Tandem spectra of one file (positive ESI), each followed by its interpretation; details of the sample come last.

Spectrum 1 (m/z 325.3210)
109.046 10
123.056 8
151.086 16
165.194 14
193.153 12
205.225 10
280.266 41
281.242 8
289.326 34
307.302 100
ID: The ion is C20H41N2O+. This scan alone may not settle the call. Some main peaks are unassigned, so the spectrum may be mixed. Elutes at 22.4 min.

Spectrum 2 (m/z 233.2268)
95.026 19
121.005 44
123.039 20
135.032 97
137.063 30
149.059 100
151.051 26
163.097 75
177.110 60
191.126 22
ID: Best ion formula, uncertain: C17H29+. This scan alone may not settle the call. Some main peaks are unassigned, so the spectrum may be mixed. Elutes at 22.1 min.

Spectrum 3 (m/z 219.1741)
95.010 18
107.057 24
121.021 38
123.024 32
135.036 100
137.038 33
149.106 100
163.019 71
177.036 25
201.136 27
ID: Best ion formula, uncertain: C15H23O+. Some main peaks are unassigned, so the spectrum may be mixed. Elutes at 22.6 min.

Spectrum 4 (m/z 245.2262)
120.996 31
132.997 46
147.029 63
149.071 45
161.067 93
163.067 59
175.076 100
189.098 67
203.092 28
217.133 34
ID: The ion is C18H29+. This ion alone may not settle the call. Some main peaks are unassigned, so the spectrum may be mixed. Elutes at 22.3 min.

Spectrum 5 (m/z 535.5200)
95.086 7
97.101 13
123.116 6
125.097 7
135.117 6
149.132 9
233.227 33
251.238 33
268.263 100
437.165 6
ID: Best ion formula, uncertain: C34H67N2O2+. (p = 0.81). Elutes at 22.1 min.
Peak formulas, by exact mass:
- 95.086 C7H11+
- 97.101 C7H13+
- 123.116 C9H15+
- 125.097 C8H13O+
- 135.117 C10H15+
- 149.132 C11H17+
- 233.227 C17H29+
- 251.238 C17H31O+
- 268.263 C17H34NO+

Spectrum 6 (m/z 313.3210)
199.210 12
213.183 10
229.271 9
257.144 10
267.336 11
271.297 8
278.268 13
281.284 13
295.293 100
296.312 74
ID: The ion is C19H41N2O+. This scan alone may not settle the call. Some main peaks are unassigned, so the spectrum may be mixed. Elutes at 22.2 min.

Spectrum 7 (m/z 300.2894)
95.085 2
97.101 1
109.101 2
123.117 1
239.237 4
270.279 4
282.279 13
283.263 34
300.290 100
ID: Likely Palmitoylethanolamide, CCCCCCCCCCCCCCCC(=O)NCCO or a close isomer (C18H37NO2, [M+H]+). Likely class: Organonitrogen compounds. (p = 0.73). Elutes at 22.6 min.
Candidates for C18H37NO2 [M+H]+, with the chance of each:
- Palmitoylethanolamide, CCCCCCCCCCCCCCCC(=O)NCCO 0.73
- 2-aminoethyl hexadecanoate, CCCCCCCCCCCCCCCC(=O)OCCN 0.04
- none of these 0.23
Peak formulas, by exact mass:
- 95.085 C7H11+
- 109.101 C8H13+ loss of C10H25NO2
- 123.117 C9H15+ loss of C9H23NO2
- 239.237 C16H31O+ loss of C2H7NO
- 270.279 C17H36NO+ loss of CH2O
- 282.279 C18H36NO+ loss of H2O
- 283.263 C18H35O2+ loss of NH3
- 300.290 C18H38NO2+ (precursor)

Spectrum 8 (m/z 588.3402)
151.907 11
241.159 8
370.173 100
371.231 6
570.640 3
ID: [M+Na]+ of C33H47N3O5, probably CC(C)(C)c1cc(Cn2c(=O)[nH]c(=O)n(Cc3cc(C(C)(C)C)c(O)c(C(C)(C)C)c3)c2=O)cc(C(C)(C)C)c1O. Likely class: Benzene and substituted derivatives. This scan alone may not settle the call. (p = 0.71). Elutes at 22.6 min.
Candidates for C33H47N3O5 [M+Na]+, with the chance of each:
- CC(C)(C)c1cc(Cn2c(=O)[nH]c(=O)n(Cc3cc(C(C)(C)C)c(O)c(C(C)(C)C)c3)c2=O)cc(C(C)(C)C)c1O 0.71
- none of these 0.29
Peak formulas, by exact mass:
- 241.159 C17H21O+
- 370.173 C18H25N3NaO4+
- 371.231 C20H32N2NaO3+

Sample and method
Organism: Homo sapiens
Acquired on: LTQ Orbitrap Velos
Preparation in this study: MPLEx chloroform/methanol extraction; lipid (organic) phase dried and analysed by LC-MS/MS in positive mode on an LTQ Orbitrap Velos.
This injection: method: lipidomics, positive mode; treatment: MERS-CoV delta16 mutant infection; time: 18 hours; material: Calu-3 2B4 cells
Dataset: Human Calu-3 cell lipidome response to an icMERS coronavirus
